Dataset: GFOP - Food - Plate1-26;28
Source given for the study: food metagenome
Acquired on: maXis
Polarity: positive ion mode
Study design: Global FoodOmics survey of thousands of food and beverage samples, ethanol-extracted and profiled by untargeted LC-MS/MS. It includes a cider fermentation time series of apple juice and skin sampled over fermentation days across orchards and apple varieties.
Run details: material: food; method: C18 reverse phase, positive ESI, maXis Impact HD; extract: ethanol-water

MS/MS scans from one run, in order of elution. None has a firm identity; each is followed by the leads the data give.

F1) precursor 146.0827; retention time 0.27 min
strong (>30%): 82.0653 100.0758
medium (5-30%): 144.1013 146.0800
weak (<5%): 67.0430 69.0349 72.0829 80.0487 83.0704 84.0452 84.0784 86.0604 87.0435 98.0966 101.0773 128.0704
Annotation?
Fragments with one fitting formula: 100.0758 C5H10NO+, 82.0653 C5H8N+.

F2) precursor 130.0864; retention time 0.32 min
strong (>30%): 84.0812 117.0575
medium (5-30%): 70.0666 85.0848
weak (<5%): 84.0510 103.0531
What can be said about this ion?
Tentatively Pipecolic acid, O=C(O)C1CCCCN1 (C6H11NO2, [M+H]+). Likely class: Carboxylic acids and derivatives. A better scan would help confirm this. (p = 0.65).
Peak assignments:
  m/z 84.0812 C5H10N+ loss of CH2O2
Possible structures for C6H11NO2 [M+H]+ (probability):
  Pipecolic acid, O=C(O)C1CCCCN1, p=0.65
  something else, p=0.35

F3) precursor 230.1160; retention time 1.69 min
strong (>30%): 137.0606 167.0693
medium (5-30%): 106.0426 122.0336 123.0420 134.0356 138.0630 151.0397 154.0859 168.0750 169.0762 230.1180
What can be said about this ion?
Fragments with one fitting formula: 169.0762 C11H9N2+, 154.0859 C8H12NO2+.

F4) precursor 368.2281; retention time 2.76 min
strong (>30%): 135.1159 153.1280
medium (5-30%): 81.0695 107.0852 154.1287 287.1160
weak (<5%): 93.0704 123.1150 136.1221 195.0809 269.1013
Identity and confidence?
Likely formula C16H30O8 ([M+NH4]+, ion C16H34NO8+). (p = 0.90).
Peak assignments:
  m/z 153.1280 C10H17O+
  m/z 135.1159 C10H15+
  m/z 107.0852 C8H11+
  m/z 81.0695 C6H9+

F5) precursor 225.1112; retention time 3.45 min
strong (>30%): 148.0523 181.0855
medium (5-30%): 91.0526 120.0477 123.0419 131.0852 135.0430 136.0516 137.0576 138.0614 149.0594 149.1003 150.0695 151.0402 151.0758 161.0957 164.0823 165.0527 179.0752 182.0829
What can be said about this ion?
Fragments with one fitting formula: 151.0758 C9H11O2+, 131.0852 C10H11+.

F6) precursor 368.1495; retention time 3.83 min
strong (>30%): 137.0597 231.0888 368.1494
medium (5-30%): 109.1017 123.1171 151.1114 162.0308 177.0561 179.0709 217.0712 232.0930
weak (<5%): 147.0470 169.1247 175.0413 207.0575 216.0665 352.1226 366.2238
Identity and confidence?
Fragments with one fitting formula: 151.1114 C10H15O+, 123.1171 C9H15+.

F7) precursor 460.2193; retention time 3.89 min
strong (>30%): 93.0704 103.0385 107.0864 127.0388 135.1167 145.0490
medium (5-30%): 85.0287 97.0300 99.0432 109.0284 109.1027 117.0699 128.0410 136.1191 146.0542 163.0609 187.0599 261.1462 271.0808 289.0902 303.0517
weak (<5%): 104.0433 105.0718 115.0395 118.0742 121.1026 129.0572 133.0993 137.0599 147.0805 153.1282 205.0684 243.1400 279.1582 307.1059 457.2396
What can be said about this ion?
Fragments with one fitting formula: 163.0609 C7H7N4O+, 135.1167 C10H15+, 127.0388 C6H7O3+, 117.0699 C9H9+, 109.0284 C6H5O2+, 103.0385 C4H7O3+, 93.0704 C7H9+, 85.0287 C4H5O2+.

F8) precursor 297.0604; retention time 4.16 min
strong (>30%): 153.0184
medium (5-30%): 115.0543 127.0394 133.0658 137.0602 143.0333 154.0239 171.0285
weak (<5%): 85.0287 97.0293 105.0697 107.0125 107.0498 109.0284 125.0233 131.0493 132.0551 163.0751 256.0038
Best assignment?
Best ion formula, uncertain: C13H13O8+. (p = 0.70).
Peak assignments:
  m/z 171.0285 C7H7O5+
  m/z 153.0184 C7H5O4+
  m/z 143.0333 C6H7O4+
  m/z 127.0394 C6H7O3+
  m/z 125.0233 C6H5O3+
  m/z 115.0543 C9H7+
  m/z 109.0284 C6H5O2+
  m/z 85.0287 C4H5O2+

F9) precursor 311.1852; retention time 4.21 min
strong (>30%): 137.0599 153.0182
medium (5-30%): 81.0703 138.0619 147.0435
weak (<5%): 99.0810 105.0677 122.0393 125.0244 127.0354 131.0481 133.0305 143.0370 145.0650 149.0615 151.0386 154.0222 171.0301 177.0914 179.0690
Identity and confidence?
Likely formula C17H26O5 ([M+H]+, ion C17H27O5+). (p = 0.83).
Peak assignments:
  m/z 177.0914 C11H13O2+
  m/z 153.0182 C7H5O4+
  m/z 147.0435 C9H7O2+
  m/z 81.0703 C6H9+
Possible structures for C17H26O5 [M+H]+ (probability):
  5,9-dihydroxy-1-(4-hydroxy-3-methoxyphenyl)decan-3-one, COc1cc(CCC(=O)CC(O)CCCC(C)O)ccc1O, p=0.13
  5,7-dihydroxy-1-(4-hydroxy-3-methoxyphenyl)decan-3-one, CCCC(O)CC(O)CC(=O)CCc1ccc(O)c(OC)c1, p=0.07
  something else, p=0.80

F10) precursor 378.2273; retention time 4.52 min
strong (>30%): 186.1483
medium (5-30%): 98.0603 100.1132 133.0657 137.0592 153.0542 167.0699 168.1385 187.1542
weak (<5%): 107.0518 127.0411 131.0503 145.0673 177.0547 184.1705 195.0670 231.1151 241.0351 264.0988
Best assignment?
Best ion formula, uncertain: C21H32NO5+. (p = 0.62).
Peak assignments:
  m/z 186.1483 C10H20NO2+
  m/z 168.1385 C10H18NO+
  m/z 167.0699 C9H11O3+
  m/z 153.0542 C8H9O3+
  m/z 133.0657 C9H9O+
  m/z 98.0603 C5H8NO+

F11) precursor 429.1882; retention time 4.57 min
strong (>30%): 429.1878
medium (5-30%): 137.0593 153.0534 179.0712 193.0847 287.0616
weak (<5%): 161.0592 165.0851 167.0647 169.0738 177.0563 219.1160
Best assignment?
Composition C22H30NaO7+; not identified further. Another ion of the same compound would help confirm this.

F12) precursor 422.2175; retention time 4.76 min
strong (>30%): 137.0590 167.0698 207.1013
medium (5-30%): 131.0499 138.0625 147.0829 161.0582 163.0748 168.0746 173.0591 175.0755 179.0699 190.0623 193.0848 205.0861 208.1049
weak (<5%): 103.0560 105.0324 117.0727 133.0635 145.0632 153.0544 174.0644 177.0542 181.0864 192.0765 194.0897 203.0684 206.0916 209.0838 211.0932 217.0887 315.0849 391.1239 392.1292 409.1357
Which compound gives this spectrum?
Likely formula C22H28O7 ([M+NH4]+, ion C22H32NO7+). Likely class: Diarylheptanoids. (p = 0.95).
Peak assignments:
  m/z 207.1013 C12H15O3+
  m/z 205.0861 C12H13O3+
  m/z 193.0848 C11H13O3+
  m/z 179.0699 C10H11O3+
  m/z 175.0755 C11H11O2+
  m/z 173.0591 C11H9O2+
  m/z 167.0698 C9H11O3+
  m/z 163.0748 C10H11O2+
  m/z 131.0499 C9H7O+
Possible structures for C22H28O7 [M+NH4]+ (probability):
  COc1cc(CCC(O)CC(=O)CCc2cc(OC)c(O)c(OC)c2)ccc1O, p=0.30
  something else, p=0.70

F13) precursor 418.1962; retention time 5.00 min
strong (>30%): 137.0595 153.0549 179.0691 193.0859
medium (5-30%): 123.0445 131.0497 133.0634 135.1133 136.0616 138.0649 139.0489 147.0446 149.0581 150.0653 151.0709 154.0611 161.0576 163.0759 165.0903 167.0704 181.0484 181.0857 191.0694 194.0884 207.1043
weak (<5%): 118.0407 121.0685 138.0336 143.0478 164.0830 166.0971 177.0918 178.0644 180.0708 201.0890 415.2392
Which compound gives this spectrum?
Fragments with one fitting formula: 167.0704 C9H11O3+, 153.0549 C8H9O3+, 136.0616 C5H6N5+, 135.1133 C5H15N2O2+, 123.0445 C7H7O2+.

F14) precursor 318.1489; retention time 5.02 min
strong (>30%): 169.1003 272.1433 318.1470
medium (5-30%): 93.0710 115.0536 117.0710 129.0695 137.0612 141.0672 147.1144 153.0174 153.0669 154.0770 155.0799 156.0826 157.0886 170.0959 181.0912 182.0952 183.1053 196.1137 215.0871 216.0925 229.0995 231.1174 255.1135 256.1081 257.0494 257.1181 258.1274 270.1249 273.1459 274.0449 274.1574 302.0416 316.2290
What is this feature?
Neutral losses: CH2O2 to 272.1433. Fragments with one fitting formula: 170.0959 C12H12N+, 129.0695 C10H9+, 115.0536 C9H7+.

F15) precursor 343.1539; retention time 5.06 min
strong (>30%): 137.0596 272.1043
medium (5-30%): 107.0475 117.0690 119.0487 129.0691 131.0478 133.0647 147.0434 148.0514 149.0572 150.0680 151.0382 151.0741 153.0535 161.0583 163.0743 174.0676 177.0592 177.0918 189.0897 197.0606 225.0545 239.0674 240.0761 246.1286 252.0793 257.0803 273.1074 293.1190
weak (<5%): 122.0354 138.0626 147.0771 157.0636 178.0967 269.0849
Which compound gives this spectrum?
Likely formula C20H22O5 ([M+H]+, ion C20H23O5+). (p = 0.81).
Peak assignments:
  m/z 272.1043 C16H16O4+•
  m/z 257.0803 C15H13O4+ loss of C5H10O
  m/z 225.0545 C14H9O3+
  m/z 177.0918 C11H13O2+
  m/z 174.0676 C11H10O2+•
  m/z 163.0743 C10H11O2+
  m/z 151.0382 C8H7O3+
  m/z 148.0514 C9H8O2+•
  m/z 147.0434 C9H7O2+
  m/z 133.0647 C9H9O+
  m/z 129.0691 C10H9+
  m/z 119.0487 C8H7O+
  m/z 117.0690 C9H9+

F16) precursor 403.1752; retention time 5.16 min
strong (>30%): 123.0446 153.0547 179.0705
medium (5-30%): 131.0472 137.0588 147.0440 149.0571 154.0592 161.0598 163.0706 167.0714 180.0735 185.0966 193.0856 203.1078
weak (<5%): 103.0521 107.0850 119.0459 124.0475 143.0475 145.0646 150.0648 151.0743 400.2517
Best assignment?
Likely formula C22H26O7 ([M+H]+, ion C22H27O7+). Likely class: Diarylheptanoids. (p = 0.81).
Peak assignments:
  m/z 193.0856 C11H13O3+
  m/z 185.0966 C13H13O+
  m/z 179.0705 C10H11O3+
  m/z 161.0598 C10H9O2+
  m/z 153.0547 C8H9O3+
  m/z 151.0743 C9H11O2+
  m/z 147.0440 C9H7O2+
  m/z 123.0446 C7H7O2+
Possible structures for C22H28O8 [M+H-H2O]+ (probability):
  COc1cc(CCC(CC(O)CCc2ccc(O)c(O)c2)OC(C)=O)cc(O)c1O, p=0.13
  COc1cc(CCC(O)CC(CCc2ccc(O)c(O)c2)OC(C)=O)cc(O)c1O, p=0.08
  something else, p=0.79
